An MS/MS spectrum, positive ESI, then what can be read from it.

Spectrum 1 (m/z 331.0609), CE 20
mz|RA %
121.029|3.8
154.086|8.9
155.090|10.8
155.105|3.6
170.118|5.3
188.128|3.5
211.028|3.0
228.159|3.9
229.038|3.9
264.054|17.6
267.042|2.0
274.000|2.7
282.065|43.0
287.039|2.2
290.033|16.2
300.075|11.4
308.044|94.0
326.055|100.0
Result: Low-mass fragments fit 154.086 C8H12NO2+.

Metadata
Source given for the study: Homo sapiens
Project: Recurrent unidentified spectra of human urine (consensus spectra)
